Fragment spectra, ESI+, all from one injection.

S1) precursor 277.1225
• 91.055:15 = C7H7+
• 157.065:3 = C11H9O+
• 186.068:38 = C12H10O2+•
• 277.123:100 = C19H17O2+ precursor
Interpretation: Ion C19H17O2+, likely [M+H]+ of C19H16O2; structure open. Confidence 0.89. RT = 3.9 min.
Ranked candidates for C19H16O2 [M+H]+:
- 1-(7-phenylmethoxynaphthalen-2-yl)ethanone, CC(=O)c1ccc2ccc(OCc3ccccc3)cc2c1 26%
- 1-phenoxy-4-phenylmethoxybenzene, c1ccc(COc2ccc(Oc3ccccc3)cc2)cc1 18%
- 1-(7-phenylmethoxynaphthalen-1-yl)ethanone, CC(=O)c1cccc2ccc(OCc3ccccc3)cc12 10%
- 2-phenyl-5-phenylmethoxyphenol, Oc1cc(OCc2ccccc2)ccc1-c1ccccc1 9%
- 4-(4-phenylmethoxyphenyl)phenol, Oc1ccc(-c2ccc(OCc3ccccc3)cc2)cc1 6%
- something else 31%

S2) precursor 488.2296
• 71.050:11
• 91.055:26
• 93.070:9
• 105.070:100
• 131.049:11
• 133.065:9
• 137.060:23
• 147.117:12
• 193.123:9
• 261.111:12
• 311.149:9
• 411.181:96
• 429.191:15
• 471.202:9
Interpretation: Tentative formulas, best first: C26H34NO8+, score 0.21. Low-mass fragments fit 147.117 C11H15+, 105.070 C8H9+, 93.070 C7H9+, 91.055 C7H7+, 71.050 C4H7O+. RT = 3.9 min

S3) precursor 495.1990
• 91.055:1 = C7H7+
• 105.070:7 = C8H9+
• 287.125:2
• 331.116:15 = C16H20NaO6+
• 388.126:2
• 400.222:1
• 403.153:1 = C23H24NaO5+ (loss of C3H8O3)
• 417.164:1
• 419.183:1 = C24H28NaO5+ (loss of C2H4O3)
• 431.147:4
• 435.182:2 = C26H27O6+ (loss of H5NaO2)
• 463.172:17
• 477.188:4
• 495.198:100 = C26H32NaO8+ precursor
Interpretation: Ion formula probably C26H32NaO8+. Confidence 0.73. RT = 4.0 min

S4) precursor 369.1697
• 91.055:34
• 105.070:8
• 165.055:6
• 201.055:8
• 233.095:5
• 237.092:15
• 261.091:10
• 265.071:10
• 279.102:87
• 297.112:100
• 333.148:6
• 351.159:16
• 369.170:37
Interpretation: Ion formula C22H25O5+; adduct and structure open. RT = 4.0 min

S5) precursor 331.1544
• 91.055:94 = C7H7+
• 105.071:57 = C8H9+
• 115.055:7 = C9H7+
• 181.065:22 = C13H9O+
• 207.117:16 = C16H15+
• 220.088:10
• 225.091:13 = C15H13O2+
• 235.112:28 = C17H15O+ (loss of C2H8O4)
• 253.123:10 = C17H17O2+ (loss of C2H6O3)
• 263.107:55 = C18H15O2+ (loss of CH8O3)
• 273.113:9 = C16H17O4+ (loss of C3H6O)
• 281.118:100 = C18H17O3+ (loss of CH6O2)
• 299.128:16 = C18H19O4+ (loss of CH4O)
• 331.154:23 = C19H23O5+ precursor
Interpretation: Ion C19H23O5+, likely [M+H]+ of C19H22O5; structure open. Confidence 0.83. RT = 4.0 min

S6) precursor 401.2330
• 59.050:7 = C3H7O+
• 91.055:9 = C7H7+
• 105.071:100 = C8H9+
• 107.086:6 = C8H11+
• 109.102:5 = C8H13+
• 133.065:27 = C9H9O+
• 147.117:4 = C11H15+
• 163.076:6 = C10H11O2+
• 175.076:6 = C11H11O2+
• 177.091:13 = C11H13O2+
• 219.139:41 = C14H19O2+
• 237.149:20 = C14H21O3+
• 351.196:26 = C23H27O3+ (loss of CH6O2)
• 369.206:10
Interpretation: Ion C24H33O5+, likely [M+H]+ of C24H32O5; structure open. Confidence 0.86. RT = 4.0 min

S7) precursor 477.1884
• 91.055:6 = C7H7+
• 105.071:8 = C8H9+
• 172.985:10
• 190.995:14 = C7H4NaO5+
• 276.040:11 = C15H9NaO4+•
• 277.047:84 = C15H10NaO4+
• 319.058:5 = C17H12NaO5+
• 331.093:8
• 337.067:7
• 349.105:88 = C19H18NaO5+
• 408.118:51 = C21H21NaO7+•
• 409.126:10 = C21H22NaO7+ (loss of C5H8)
• 477.189:100 = C26H30NaO7+ precursor
Interpretation: Ion C26H30NaO7+, likely [M+Na]+ of C26H30O7; structure open. Confidence 0.76. RT = 4.0 min

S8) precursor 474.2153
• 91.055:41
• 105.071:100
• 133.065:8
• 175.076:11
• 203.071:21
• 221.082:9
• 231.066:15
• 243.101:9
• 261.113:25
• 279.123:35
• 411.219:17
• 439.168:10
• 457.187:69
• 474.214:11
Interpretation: Low-mass fragments fit 105.071 C8H9+, 91.055 C7H7+. RT = 4.0 min

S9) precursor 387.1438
• 131.049:100 = C9H7O+
• 135.044:31 = C8H7O2+
• 153.055:31 = C8H9O3+
• 183.044:51 = C12H7O2+
• 209.060:27 = C14H9O2+
• 211.039:29 = C13H7O3+
• 213.055:28 = C13H9O3+
• 237.055:99 = C15H9O3+
• 265.050:68
• 291.101:33
• 319.097:29 = C20H15O4+ (loss of CH8O3)
• 337.107:51 = C20H17O5+ (loss of CH6O2)
• 369.133:25 = C21H21O6+ (loss of H2O)
• 387.145:45 = C21H23O7+ precursor
Interpretation: Ion C21H23O7+, likely [M+H]+ of C21H22O7; structure open. Confidence 0.84. RT = 4.0 min

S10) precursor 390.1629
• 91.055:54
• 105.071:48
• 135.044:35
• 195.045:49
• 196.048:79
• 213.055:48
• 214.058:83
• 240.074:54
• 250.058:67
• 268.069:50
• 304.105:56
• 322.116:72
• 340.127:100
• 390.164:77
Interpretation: Ion formula probably C21H25O7+. What was isolated is the M+1 isotope of that ion. RT = 4.1 min

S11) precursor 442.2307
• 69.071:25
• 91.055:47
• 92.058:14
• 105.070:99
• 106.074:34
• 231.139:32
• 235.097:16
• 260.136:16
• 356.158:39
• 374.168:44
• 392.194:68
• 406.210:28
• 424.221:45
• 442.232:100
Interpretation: Ion formula probably C26H33O6+. What was isolated is the M+1 isotope of that ion. RT = 4.1 min

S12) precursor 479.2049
• 172.985:12
• 190.995:9 = C7H4NaO5+
• 219.063:5 = C10H12NaO4+
• 245.042:62 = C11H10NaO5+
• 277.070:6 = C12H14NaO6+
• 278.077:10 = C12H15NaO6+•
• 279.064:13 = C15H12NaO4+
• 321.110:17 = C18H18NaO4+
• 333.111:4 = C19H18NaO4+
• 351.121:24 = C19H20NaO5+
• 410.134:34 = C21H23NaO7+•
• 411.144:6 = C21H24NaO7+ (loss of C5H8)
• 461.195:5 = C26H30NaO6+ (loss of H2O)
• 479.205:100 = C26H32NaO7+ precursor
Interpretation: Ion formula probably C26H32NaO7+. This ion alone may not settle the call. Confidence 0.71. RT = 4.1 min

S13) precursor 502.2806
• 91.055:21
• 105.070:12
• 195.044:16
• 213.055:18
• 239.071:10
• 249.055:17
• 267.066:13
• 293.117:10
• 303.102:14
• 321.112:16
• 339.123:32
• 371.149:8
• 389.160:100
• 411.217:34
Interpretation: Low-mass fragments fit 105.070 C8H9+, 91.055 C7H7+. RT = 4.1 min

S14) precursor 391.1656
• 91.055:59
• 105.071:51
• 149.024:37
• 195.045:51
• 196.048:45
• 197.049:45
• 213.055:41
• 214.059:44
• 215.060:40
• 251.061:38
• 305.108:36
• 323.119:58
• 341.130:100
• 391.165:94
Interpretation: Tentative formulas, best first: C20H24FN2O5+, score 0.41. Low-mass fragments fit 105.071 C8H9+, 91.055 C7H7+. RT = 4.1 min

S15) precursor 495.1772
• 105.070:3 = C8H9+
• 294.050:3
• 337.082:2
• 367.095:10 = C19H20KO5+
• 426.055:2
• 426.109:41 = C21H23KO7+•
• 451.213:2
• 463.170:2
• 477.192:2
• 495.179:100 = C26H32KO7+ precursor
Interpretation: Ion formula probably C26H32KO7+. This ion alone may not settle the call. Confidence 0.65. RT = 4.1 min

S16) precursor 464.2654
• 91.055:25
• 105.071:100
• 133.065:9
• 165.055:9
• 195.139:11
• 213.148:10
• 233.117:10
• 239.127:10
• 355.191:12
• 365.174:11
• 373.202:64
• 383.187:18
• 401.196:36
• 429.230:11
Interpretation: Tentative formulas, best first: C25H38NO7+, score 0.23. Mass differences fit H2O + NH3 to 429.230. Low-mass fragments fit 105.071 C8H9+, 91.055 C7H7+. RT = 4.1 min

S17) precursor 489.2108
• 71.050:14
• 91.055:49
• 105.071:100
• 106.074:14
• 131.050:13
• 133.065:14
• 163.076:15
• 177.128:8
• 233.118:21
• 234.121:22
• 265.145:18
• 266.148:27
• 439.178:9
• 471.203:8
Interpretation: Tentative formulas, best first: C25H30N4NaO5+, score 0.08. Low-mass fragments fit 105.071 C8H9+, 91.055 C7H7+. RT = 4.1 min

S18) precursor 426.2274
• 69.071:20 = C5H9+
• 91.055:26 = C7H7+
• 105.070:90 = C8H9+
• 149.060:14 = C9H9O2+
• 175.076:12 = C11H11O2+
• 189.127:13 = C13H17O+
• 191.070:21 = C11H11O3+
• 203.070:37 = C12H11O3+
• 217.122:21 = C14H17O2+
• 259.133:35 = C16H19O3+
• 323.129:13 = C20H19O4+
• 335.128:39
• 391.190:39
• 409.201:100
Interpretation: Ion C25H32NO5+, likely [M+NH4]+ of C25H28O5; structure open. Confidence 0.86. RT = 4.1 min

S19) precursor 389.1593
• 91.055:57 = C7H7+
• 105.070:60 = C8H9+
• 135.044:31 = C8H7O2+
• 185.060:25 = C12H9O2+
• 195.044:98 = C13H7O2+
• 197.060:24 = C13H9O2+
• 213.055:100 = C13H9O3+
• 239.070:52
• 249.055:55
• 267.066:42
• 303.102:41 = C20H15O3+ (loss of CH10O4)
• 321.112:51 = C20H17O4+ (loss of CH8O3)
• 339.124:93 = C20H19O5+ (loss of CH6O2)
• 389.159:68 = C21H25O7+ precursor
Interpretation: Ion C21H25O7+, likely [M+H]+ of C21H24O7; structure open. Confidence 0.81. RT = 4.1 min

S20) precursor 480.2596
• 69.071:11 = C5H9+
• 109.065:11 = C7H9O+
• 125.060:12 = C7H9O2+
• 135.044:17 = C8H7O2+
• 153.055:65 = C8H9O3+
• 167.071:10 = C9H11O3+
• 177.128:23 = C12H17O+
• 185.081:9 = C9H13O4+
• 195.065:18 = C10H11O4+
• 203.107:14 = C13H15O2+
• 213.076:100 = C10H13O5+
• 235.133:10 = C14H19O3+
• 377.160:23 = C20H25O7+
• 445.223:10 = C25H33O7+ (loss of H2O + NH3)
Interpretation: Ion formula probably C25H38NO8+. Confidence 0.80. RT = 4.2 min

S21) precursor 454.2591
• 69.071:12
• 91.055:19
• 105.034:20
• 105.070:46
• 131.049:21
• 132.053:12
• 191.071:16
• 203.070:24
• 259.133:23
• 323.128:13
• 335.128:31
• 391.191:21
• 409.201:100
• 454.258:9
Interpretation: Low-mass fragments fit 105.070 C8H9+, 91.055 C7H7+. RT = 4.2 min

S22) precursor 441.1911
• 67.055:11 = C5H7+
• 71.050:13 = C4H7O+
• 91.055:48 = C7H7+
• 95.050:23 = C6H7O+
• 105.071:100 = C8H9+
• 113.060:17 = C6H9O2+
• 131.050:14 = C9H7O+
• 133.065:11 = C9H9O+
• 203.071:11 = C12H11O3+
• 311.127:17
• 335.130:17 = C21H19O4+
• 405.169:12
• 405.208:13
• 423.179:44
Interpretation: Ion formula probably C25H29O7+. Confidence 0.83. RT = 4.2 min

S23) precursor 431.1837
• 91.055:5 = C7H7+
• 105.070:32 = C8H9+
• 106.074:13
• 107.077:4
• 133.101:2 = C10H13+
• 175.075:4 = C11H11O2+
• 188.115:2
• 206.126:4
• 248.136:3
• 249.138:4
• 266.148:2
• 327.151:2
• 413.172:5 = C25H26NaO4+ (loss of H2O)
• 431.183:100 = C25H28NaO5+ precursor
Interpretation: Ion C25H28NaO5+, likely [M+Na]+ of C25H28O5; structure open. This ion alone may not settle the call. Confidence 0.79. RT = 4.2 min

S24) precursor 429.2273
• 105.070:100 = C8H9+
• 133.065:14 = C9H9O+
• 133.101:16 = C10H13+
• 159.117:15 = C12H15+
• 161.096:10
• 175.076:9 = C11H11O2+
• 187.112:15 = C13H15O+
• 193.122:16 = C12H17O2+
• 205.122:18
• 219.138:14 = C14H19O2+
• 221.117:14
• 247.133:20 = C15H19O3+
• 265.144:16 = C15H21O4+
• 429.227:15 = C25H33O6+ precursor
Interpretation: Ion formula probably C25H33O6+. Confidence 0.84. RT = 4.2 min

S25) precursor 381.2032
• 59.050:1 = C3H7O+
• 91.055:13 = C7H7+
• 105.070:11 = C8H9+
• 107.050:1 = C7H7O+
• 133.065:1 = C9H9O+
• 177.018:1 = C9H5O4+
• 381.203:100 = C22H30NaO4+ precursor
Interpretation: Ion C22H30NaO4+, likely [M+Na]+ of C22H30O4; structure open. This ion alone may not settle the call. Confidence 0.80. RT = 4.2 min

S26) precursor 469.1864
• 69.034:5 = C4H5O+
• 91.055:18 = C7H7+
• 95.050:10 = C6H7O+
• 103.055:17 = C8H7+
• 105.034:14 = C7H5O+
• 105.070:31 = C8H9+
• 123.044:6 = C7H7O2+
• 131.049:100 = C9H7O+
• 135.044:9 = C8H7O2+
• 163.003:5
• 181.013:16 = C8H5O5+
• 235.132:5
• 267.065:19
• 451.177:6 = C26H27O7+ (loss of H2O)
Interpretation: Ion formula probably C26H29O8+. Confidence 0.81. RT = 4.2 min

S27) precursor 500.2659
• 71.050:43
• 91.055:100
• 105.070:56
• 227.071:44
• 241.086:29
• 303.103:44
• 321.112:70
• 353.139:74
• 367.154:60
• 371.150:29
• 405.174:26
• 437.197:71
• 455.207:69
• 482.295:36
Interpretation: Low-mass fragments fit 105.070 C8H9+, 91.055 C7H7+. RT = 4.2 min

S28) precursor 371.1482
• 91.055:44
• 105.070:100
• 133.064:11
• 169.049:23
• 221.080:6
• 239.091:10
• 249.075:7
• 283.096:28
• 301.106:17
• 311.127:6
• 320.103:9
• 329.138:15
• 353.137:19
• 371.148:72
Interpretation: Mass differences fit C2H2O to 329.138. Low-mass fragments fit 105.070 C8H9+, 91.055 C7H7+. RT = 4.2 min

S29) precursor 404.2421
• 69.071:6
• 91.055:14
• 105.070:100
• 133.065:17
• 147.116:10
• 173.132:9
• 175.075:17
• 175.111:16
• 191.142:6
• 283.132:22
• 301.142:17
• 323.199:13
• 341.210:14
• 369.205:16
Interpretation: Low-mass fragments fit 105.070 C8H9+, 91.055 C7H7+, 69.071 C5H9+. RT = 4.2 min

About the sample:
Species: Secamone ligustrifolia
Acquired on: Q Exactive
Material: leaves
Method: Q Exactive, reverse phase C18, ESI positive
Extract: ethyl acetate (100%)
Title: sdiv ecometabolomics toydataset
Accession: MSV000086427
